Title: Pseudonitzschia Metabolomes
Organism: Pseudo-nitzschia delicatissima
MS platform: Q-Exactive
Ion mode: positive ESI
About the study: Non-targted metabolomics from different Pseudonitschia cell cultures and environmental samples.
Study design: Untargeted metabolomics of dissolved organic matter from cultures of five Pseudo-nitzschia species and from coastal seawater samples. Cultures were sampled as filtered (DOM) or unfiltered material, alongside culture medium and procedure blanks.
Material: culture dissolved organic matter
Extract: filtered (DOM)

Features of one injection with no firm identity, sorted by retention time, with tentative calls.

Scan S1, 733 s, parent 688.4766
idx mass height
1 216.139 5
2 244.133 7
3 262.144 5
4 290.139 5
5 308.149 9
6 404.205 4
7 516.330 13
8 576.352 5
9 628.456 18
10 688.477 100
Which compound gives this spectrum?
Mass differences fit C2H4O2 to 628.456. Formula candidates: C33H71NO11P+ (96% of fragment height); C38H67NNaO8+ (100% of fragment height).

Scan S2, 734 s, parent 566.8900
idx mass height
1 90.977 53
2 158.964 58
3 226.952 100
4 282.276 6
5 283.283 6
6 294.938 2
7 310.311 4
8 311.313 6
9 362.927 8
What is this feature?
Reads as inorganic or metal-containing ion. Confidence 0.80.

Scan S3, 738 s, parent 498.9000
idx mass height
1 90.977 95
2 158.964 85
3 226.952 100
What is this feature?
Probably not a sample metabolite as such: salt cluster ion, C7H3O10F6Na6+. Confidence 0.96.

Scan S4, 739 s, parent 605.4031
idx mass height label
1 133.065 3 C9H9O+
2 161.060 7 C10H9O2+
3 179.071 7 C10H11O3+
4 189.055 4 C11H9O3+
5 207.065 10 C11H11O4+
6 225.076 27 C11H13O5+
7 433.258 7 C23H38NaO6+
8 493.277 10 C25H42NaO8+
9 545.382 11 C31H54NaO6+ (C2H4O2 lost)
10 605.402 100 C33H58NaO8+ (precursor)
What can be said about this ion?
Best ion formula, uncertain: C33H58NaO8+. Confidence 0.67.

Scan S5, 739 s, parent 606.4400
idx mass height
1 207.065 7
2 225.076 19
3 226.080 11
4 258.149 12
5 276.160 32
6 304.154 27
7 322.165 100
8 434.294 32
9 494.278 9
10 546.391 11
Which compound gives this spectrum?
Formula candidates: C32H64NO7S+ (80% of fragment height).

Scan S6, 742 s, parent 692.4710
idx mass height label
1 158.964 11
2 210.077 16 C10H12NO4+
3 216.923 14
4 226.951 17
5 368.207 11 C19H30NO6+
6 498.344 19 C27H48NO7+
7 520.324 11 C27H47NNaO7+
8 610.468 29
9 632.451 81 C35H63NNaO7+ (C2H4O2 lost)
10 692.471 100 C37H67NNaO9+ (precursor)
Which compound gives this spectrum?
Best ion formula, uncertain: C37H67NNaO9+. This scan alone may not settle the call. Confidence 0.81.

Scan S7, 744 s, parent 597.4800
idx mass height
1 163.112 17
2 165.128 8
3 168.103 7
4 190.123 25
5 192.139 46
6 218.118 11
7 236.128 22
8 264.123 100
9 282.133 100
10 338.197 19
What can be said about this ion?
Small ions: 165.128 C11H17O+, 163.112 C11H15O+.

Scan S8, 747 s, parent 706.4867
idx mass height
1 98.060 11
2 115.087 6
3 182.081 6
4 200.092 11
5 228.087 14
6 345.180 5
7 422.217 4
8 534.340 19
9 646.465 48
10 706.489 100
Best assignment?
Mass differences fit C2H4O2 to 646.465. Small ions: 115.087 C5H11N2O+, 98.060 C5H8NO+.

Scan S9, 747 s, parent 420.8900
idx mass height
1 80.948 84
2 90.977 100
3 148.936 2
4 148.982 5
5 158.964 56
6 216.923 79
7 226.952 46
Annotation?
Reads as inorganic or metal-containing ion. Confidence 0.80.

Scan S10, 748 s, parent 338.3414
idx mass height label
1 81.070 37 C6H9+
2 83.086 60 C6H11+
3 95.086 39 C7H11+
4 97.101 59 C7H13+
5 109.101 27 C8H13+
6 111.117 27 C8H15+
7 135.117 33 C10H15+
8 303.304 37 C22H39+ (H2O + NH3 lost)
9 321.315 45 C22H41O+ (NH3 lost)
10 338.342 100 C22H44NO+ (precursor)
What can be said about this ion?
Ion C22H44NO+, likely [M+H]+ of C22H43NO; structure open. Class: Fatty Acyls. Confidence 0.98.

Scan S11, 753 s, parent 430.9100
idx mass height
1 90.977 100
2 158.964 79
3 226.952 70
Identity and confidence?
Reads as inorganic or metal-containing ion. Confidence 0.80.

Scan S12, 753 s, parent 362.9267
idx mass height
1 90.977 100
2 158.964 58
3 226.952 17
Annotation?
Probably not a sample metabolite as such: salt cluster ion, C5H5O10Na6+. Confidence 0.94.

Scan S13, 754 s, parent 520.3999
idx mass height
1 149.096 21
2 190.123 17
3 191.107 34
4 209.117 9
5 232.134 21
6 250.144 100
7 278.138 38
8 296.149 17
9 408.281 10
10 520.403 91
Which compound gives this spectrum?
Formula candidates: C31H54NO5+ (84% of fragment height). Under C31H54NO5+: peaks explained: 296.149 C15H22NO5+, 278.138 C15H20NO4+, 250.144 C14H20NO3+, 232.134 C14H18NO2+, 209.117 C12H17O3+, 191.107 C12H15O2+, 190.123 C12H16NO+, 149.096 C10H13O+.

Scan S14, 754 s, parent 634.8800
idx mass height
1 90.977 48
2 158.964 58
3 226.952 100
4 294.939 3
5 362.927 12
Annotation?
Reads as inorganic or metal-containing ion. Confidence 0.80.

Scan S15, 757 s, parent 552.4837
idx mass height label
1 83.086 5 C6H11+
2 85.101 18 C6H13+
3 89.060 100
4 97.101 7 C7H13+
5 117.091 5 C6H13O2+
6 133.086 54
7 177.112 15
8 283.175 12 C12H27O7+
9 447.347 5
10 535.457 16 C30H63O7+ (NH3 lost)
Best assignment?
Tentatively CCCCCCCCCCCCCCCCCCOCCOCCOCCOCCOCCOCCO or a related isomer (C30H62O7, [M+NH4]+). Class: Organooxygen compounds. Confidence 0.65.
Possible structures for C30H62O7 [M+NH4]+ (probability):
CCCCCCCCCCCCCCCCCCOCCOCCOCCOCCOCCOCCO: 65%
something else: 35%
